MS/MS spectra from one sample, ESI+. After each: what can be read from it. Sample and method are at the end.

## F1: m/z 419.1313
359.193	56
331.080	43
296.098	34	C11H22NO4S2+
275.078	88	C12H19O3S2+
265.088	30	C14H17O3S+
231.047	30	C5H15N2O4S2+
215.048	40
194.115	37
176.070	68	C10H10NO2+
172.090	68
161.059	87	C10H9O2+
157.100	60	C12H13+
143.049	69	C10H7O+
131.086	60	C10H11+
128.060	68
118.085	39	C5H12NO2+
105.070	91	C8H9+
98.975	100	H3O4S+
87.078	58
77.038	28	C6H5+
70.064	69	C4H8N+
56.049	26	C3H6N+
What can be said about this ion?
Tentatively CC1(C)CC(NS(=O)(=O)c2ccc(S(=O)(=O)N3CCOCC3)cc2)CCO1 (C17H26N2O6S2, [M+H]+). A better scan would help confirm this. (p = 0.63). Observed at 1.4 min.
Chance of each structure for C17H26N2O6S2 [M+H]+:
  CC1(C)CC(NS(=O)(=O)c2ccc(S(=O)(=O)N3CCOCC3)cc2)CCO1, p=0.63
  none of these, p=0.37

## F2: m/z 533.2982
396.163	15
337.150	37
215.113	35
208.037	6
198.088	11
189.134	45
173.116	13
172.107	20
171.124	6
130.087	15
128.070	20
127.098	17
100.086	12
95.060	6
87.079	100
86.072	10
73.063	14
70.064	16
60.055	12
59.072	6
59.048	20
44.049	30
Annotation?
By mass alone: 130.087 C6H12NO2+, 100.086 C4H10N3+, 95.060 C5H7N2+, 70.064 C4H8N+, 44.049 C2H6N+. Commonly read as 70.064 (proline immonium), though other structures fit. Formula: undetermined. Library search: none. Observed at 1.5 min.

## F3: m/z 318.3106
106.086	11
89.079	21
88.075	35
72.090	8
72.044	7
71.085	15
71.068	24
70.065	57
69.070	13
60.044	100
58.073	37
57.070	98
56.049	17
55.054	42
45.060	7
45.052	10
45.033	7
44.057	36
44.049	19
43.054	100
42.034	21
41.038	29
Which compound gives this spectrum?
By mass alone: 106.086 C4H12NO2+, 88.075 C4H10NO+, 72.044 C3H6NO+, 71.085 C5H11+, 70.065 C4H8N+, 69.070 C5H9+, 60.044 C2H6NO+, 57.070 C4H9+, 56.049 C3H6N+, 55.054 C4H7+, 45.033 C2H5O+, 44.049 C2H6N+, 43.054 C3H7+, 42.034 C2H4N+, 41.038 C3H5+. Commonly read as 70.065 (proline immonium), though other structures fit. Candidate ion formulas, none certain: C17H40N3O2+, score 0.11. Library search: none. Observed at 1.7 min.

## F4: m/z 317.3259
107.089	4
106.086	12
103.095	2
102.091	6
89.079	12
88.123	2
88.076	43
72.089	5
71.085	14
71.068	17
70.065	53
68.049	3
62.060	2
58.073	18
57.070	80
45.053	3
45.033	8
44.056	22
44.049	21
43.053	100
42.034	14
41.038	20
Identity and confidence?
C19H42NO2+; most likely C19H41NO2 as [M+H]+. No structure assigned. The selected precursor is its M+1 isotope peak. (p = 0.72). Observed at 1.8 min.

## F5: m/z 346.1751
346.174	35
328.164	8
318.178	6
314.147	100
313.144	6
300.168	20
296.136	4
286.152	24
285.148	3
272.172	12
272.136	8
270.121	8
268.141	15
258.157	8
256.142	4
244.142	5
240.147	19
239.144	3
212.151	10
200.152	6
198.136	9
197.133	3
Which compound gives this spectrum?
Mass differences fit CH4O to 314.147, CH2O2 to 300.168, C2H4O2 to 286.152. Formula: undetermined. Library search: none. Observed at 2.5 min.

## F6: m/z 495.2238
435.201	32	C23H31O8+
365.160	26	C19H25O7+
347.149	44	C19H23O6+
321.133	22	C17H21O6+
319.154	16	C18H23O5+
277.107	100	C15H17O5+
259.096	41	C15H15O4+
251.092	16	C13H15O5+
231.136	13	C15H19O2+
231.101	69	C14H15O3+
217.085	67	C13H13O3+
215.106	15	C14H15O2+
213.091	14	C14H13O2+
205.085	31	C12H13O3+
199.074	30	C13H11O2+
189.091	50	C12H13O2+
187.075	11	C12H11O2+
161.096	46	C11H13O+
160.088	11	C11H12O+•
143.085	69	C11H11+
71.049	15	C4H7O+
43.017	14	C2H3O+
Identity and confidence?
Tentatively CC=C(C)C(=O)OC(c1cc(OC)c2c(c1)OCO2)C(C)OC(=O)C(C)(O)C(C)OC(=O)CCC (C25H34O10, [M+H]+). This ion alone may not settle the call. (p = 0.51). Observed at 3.0 min.

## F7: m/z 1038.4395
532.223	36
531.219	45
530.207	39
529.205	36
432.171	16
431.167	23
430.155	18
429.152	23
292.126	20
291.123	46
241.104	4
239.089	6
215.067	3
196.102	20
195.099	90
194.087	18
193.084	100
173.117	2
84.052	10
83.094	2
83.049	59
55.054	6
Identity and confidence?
By mass alone: 83.049 C5H7O+, 55.054 C4H7+. Formula: undetermined. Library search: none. Observed at 3.4 min.

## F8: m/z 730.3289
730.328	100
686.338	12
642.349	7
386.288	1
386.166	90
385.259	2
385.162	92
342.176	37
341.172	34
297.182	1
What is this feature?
Mass differences fit CO2 to 686.338. Candidate ion formulas, none certain: C34H52NO16+, score 0.40. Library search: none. Observed at 3.6 min.

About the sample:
Sample origin: Thapsia garganica
Preparation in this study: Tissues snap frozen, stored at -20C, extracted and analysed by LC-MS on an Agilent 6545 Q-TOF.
Data set: Thapsia Chemical Defense
Tags: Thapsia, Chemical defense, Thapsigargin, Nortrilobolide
